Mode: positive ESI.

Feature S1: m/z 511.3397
peak_list = [(123.0417, 173), (123.0825, 60, "C8H11O+"), (137.0603, 147), (157.0219, 57), (163.0767, 72), (177.0891, 108, "C9H14NaO2+"), (179.0703, 93), (181.0860, 92), (193.0868, 81), (195.1015, 90), (235.1273, 76), (237.1120, 62), (251.1300, 100), (267.0872, 58), (267.1221, 115), (279.1263, 56), (283.1210, 68), (295.1505, 75), (337.1611, 61), (383.1953, 68), (509.3248, 87), (511.3405, 999, "C30H48NaO5+ precursor")]
Interpretation: Tentatively Asiatic Acid, CC1CCC2(C(=O)O)CCC3(C)C(=CCC4C5(C)CC(O)C(O)C(C)(CO)C5CCC43C)C2C1C or a related isomer (C30H48O5, [M+Na]+). This scan alone may not settle the call. Observed at 6.4 min.
Chance of each structure for C30H48O5 [M+Na]+: Asiatic Acid, CC1CCC2(C(=O)O)CCC3(C)C(=CCC4C5(C)CC(O)C(O)C(C)(CO)C5CCC43C)C2C1C 0.39; bayogenin, CC1(C)CCC2(C(=O)O)CCC3(C)C(=CCC4C5(C)CC(O)C(O)C(C)(CO)C5CCC43C)C2C1 0.14; euscaphic acid, CC1CCC2(C(=O)O)CCC3(C)C(=CCC4C5(C)CC(O)C(O)C(C)(C)C5CCC43C)C2C1(C)O 0.08; uncaric acid, CC1CCC2(C(=O)O)CCC3(C)C(=CCC4C5(C)CCC(O)C(C)(C)C5C(O)CC43C)C2C1(C)O 0.08; arjunic acid, CC1(C)CCC2(C(=O)O)CCC3(C)C(=CCC4C5(C)CC(O)C(O)C(C)(C)C5CCC43C)C2C1O 0.03; something else 0.28

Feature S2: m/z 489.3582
peak_list = [(95.0876, 187, "C7H11+"), (107.0872, 193, "C8H11+"), (119.0861, 171, "C9H11+"), (133.1033, 183, "C10H13+"), (145.1031, 188, "C11H13+"), (159.1186, 302, "C12H15+"), (161.1333, 170, "C12H17+"), (173.1339, 150, "C13H17+"), (175.1497, 264, "C13H19+"), (177.1661, 187, "C13H21+"), (187.1495, 322, "C14H19+"), (189.1654, 514, "C14H21+"), (199.1489, 279, "C15H19+"), (201.1662, 999, "C15H21+"), (202.1694, 148), (203.1816, 162, "C15H23+"), (205.1610, 182, "C14H21O+"), (213.1655, 204, "C16H21+"), (215.1827, 235, "C16H23+"), (219.1759, 173, "C15H23O+"), (261.1869, 190, "C17H25O2+"), (407.3296, 219)]
Interpretation: [M+H]+ of C30H48O5; probably euscaphic acid, CC1CCC2(C(=O)O)CCC3(C)C(=CCC4C5(C)CC(O)C(O)C(C)(C)C5CCC43C)C2C1(C)O or a near isomer. Class: Prenol lipids. Observed at 6.4 min.
Chance of each structure for C30H48O5 [M+H]+: euscaphic acid, CC1CCC2(C(=O)O)CCC3(C)C(=CCC4C5(C)CC(O)C(O)C(C)(C)C5CCC43C)C2C1(C)O 0.41; arjunic acid, CC1(C)CCC2(C(=O)O)CCC3(C)C(=CCC4C5(C)CC(O)C(O)C(C)(C)C5CCC43C)C2C1O 0.07; CC(C(=O)O)C1(O)CCC2C3=CCC4C5(C)CC(O)C(O)C(C)(C)C5CCC4(C)C3(C)CCC21C 0.04; CC1(C)CCC2(C(=O)O)CCC3(C)C(=CCC4C5(C)CC(O)C(O)C(C)(C)C5CCC43C)C2(O)C1 0.04; something else 0.44

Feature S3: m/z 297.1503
peak_list = [(123.0837, 51, "C8H11O+ (loss of C11H10O2)"), (128.0651, 57), (143.0881, 45, "C11H11+ (loss of C8H10O3)"), (171.0828, 588, "C12H11O+ (loss of C7H10O2)"), (172.0864, 58), (179.0723, 37), (181.0698, 53), (199.0768, 117, "C13H11O2+ (loss of C6H10O)"), (209.0601, 115, "C14H9O2+ (loss of C5H12O)"), (209.0958, 51), (223.1496, 82, "C17H19+ (loss of C2H2O3)"), (227.1080, 193, "C15H15O2+ (loss of C4H6O)"), (236.1212, 46), (237.1150, 49), (239.1138, 47), (241.1613, 88, "C17H21O+ (loss of C2O2)"), (251.1403, 54), (254.1313, 114), (269.1555, 999, "C18H21O2+ (loss of CO)"), (270.1583, 163), (295.1183, 53), (297.1520, 144, "C19H21O3+ precursor")]
Interpretation: Likely formula C19H20O3 ([M+H]+, ion C19H21O3+). Observed at 6.4 min.
Chance of each structure for C19H20O3 [M+H]+: CC1=COC2c3ccc4c(c3C(=O)C(=O)C12)CCCC4(C)C 0.26; CC1(C)CCCc2c1ccc1c3c(c(=O)oc(=O)c21)CCC3 (in silico) 0.04; something else 0.70

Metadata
Source given for the study: food metagenome
MS platform: maXis
Study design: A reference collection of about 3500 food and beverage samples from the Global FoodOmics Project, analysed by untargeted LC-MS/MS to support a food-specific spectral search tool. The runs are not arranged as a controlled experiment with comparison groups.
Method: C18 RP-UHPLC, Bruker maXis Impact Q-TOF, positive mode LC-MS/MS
Extract: ethanol
Material: food and beverage
Dataset: Global Foodomics dataset 3500
